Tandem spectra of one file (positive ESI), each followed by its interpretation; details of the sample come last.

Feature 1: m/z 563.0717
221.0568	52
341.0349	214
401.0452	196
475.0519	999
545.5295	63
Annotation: Likely siloxane background ion. A better scan would help confirm this. Estimated probability 0.93. Eluted at 2698 s.

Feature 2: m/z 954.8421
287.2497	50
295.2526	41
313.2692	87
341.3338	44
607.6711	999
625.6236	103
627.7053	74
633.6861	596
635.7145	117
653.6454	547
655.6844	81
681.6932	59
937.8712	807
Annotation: Best ion formula, uncertain: C61H112NO6+. Eluted at 4328 s.

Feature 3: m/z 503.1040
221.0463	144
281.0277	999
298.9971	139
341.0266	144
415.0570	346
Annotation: Likely siloxane background ion. A better scan would help confirm this. Estimated probability 0.93. Eluted at 3232 s.

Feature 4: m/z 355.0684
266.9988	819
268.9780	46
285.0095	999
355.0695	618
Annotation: Likely siloxane background ion. Estimated probability 0.95. Eluted at 3749 s.

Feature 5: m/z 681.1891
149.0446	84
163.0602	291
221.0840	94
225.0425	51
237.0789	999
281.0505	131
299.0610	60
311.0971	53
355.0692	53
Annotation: Small ions: 163.0602 C6H11O5+, 149.0446 C5H9O5+. Commonly read as 163.0602 (hexose oxonium), though other structures fit. Candidate ion formulas, none certain: C33H33N2O14+, score 0.28. Eluted at 2989 s.

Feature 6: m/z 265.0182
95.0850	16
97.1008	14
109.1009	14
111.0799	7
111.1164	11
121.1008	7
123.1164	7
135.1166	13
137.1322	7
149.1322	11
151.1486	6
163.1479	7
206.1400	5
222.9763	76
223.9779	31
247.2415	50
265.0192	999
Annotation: No annotation. Eluted at 2782 s.

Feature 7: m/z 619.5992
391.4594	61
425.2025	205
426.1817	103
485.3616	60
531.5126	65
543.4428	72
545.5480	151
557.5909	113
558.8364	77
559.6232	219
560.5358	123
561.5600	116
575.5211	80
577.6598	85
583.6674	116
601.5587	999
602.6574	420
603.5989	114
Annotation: Likely inorganic or metal-containing ion. Estimated probability 0.65. Eluted at 4459 s.

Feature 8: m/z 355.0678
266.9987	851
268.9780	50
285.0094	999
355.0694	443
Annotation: Likely siloxane background ion. Estimated probability 0.95. Eluted at 3237 s.

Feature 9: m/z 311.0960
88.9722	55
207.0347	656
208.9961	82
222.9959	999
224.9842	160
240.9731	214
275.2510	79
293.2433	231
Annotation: Likely siloxane background ion. A better scan would help confirm this. Estimated probability 0.93. Eluted at 2865 s.

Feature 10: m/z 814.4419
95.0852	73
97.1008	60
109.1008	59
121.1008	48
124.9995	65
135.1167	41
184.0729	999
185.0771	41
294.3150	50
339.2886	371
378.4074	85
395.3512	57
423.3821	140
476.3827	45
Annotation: Small ions: 109.1008 C8H13+, 97.1008 C7H13+, 95.0852 C7H11+. Eluted at 4044 s.

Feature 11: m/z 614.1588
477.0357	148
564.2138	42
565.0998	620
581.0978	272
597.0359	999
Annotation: Likely siloxane background ion. A better scan would help confirm this. Estimated probability 0.93. Eluted at 2699 s.

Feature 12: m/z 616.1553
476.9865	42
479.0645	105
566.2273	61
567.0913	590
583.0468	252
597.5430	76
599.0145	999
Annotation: Likely siloxane background ion. A better scan would help confirm this. Estimated probability 0.93. Eluted at 2732 s.

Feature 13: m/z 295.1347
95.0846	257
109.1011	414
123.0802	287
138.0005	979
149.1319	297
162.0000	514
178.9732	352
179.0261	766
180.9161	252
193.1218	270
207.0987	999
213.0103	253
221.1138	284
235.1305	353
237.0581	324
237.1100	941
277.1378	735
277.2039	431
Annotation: Small ions: 149.1319 C11H17+, 123.0802 C8H11O+, 109.1011 C8H13+. Eluted at 5089 s.

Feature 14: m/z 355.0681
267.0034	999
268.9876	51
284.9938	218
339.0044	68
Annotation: Likely siloxane background ion. A better scan would help confirm this. Estimated probability 0.93. Eluted at 2997 s.

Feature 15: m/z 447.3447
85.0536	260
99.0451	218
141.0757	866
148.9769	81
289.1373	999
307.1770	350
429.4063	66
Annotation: Best ion formula, uncertain: C28H47O4+. This spectrum alone may not be enough to confirm it. Much of the strong signal is not assigned to this ion. Eluted at 5260 s.

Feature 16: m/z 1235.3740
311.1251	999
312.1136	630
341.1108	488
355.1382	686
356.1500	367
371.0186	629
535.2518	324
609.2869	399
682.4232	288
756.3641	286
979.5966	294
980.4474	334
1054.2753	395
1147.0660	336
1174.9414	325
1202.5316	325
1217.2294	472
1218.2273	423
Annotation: Best ion formula, uncertain: C58H68NaO28+. Eluted at 4126 s.

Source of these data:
Organism or sample type: Homo sapiens
MS platform: LTQ Orbitrap Velos
Sample metadata: treatment: MERS-CoV expressing RFP infection; method: lipidomics, positive mode; time: 12 hours; material: Calu-3 2B4 cells
Data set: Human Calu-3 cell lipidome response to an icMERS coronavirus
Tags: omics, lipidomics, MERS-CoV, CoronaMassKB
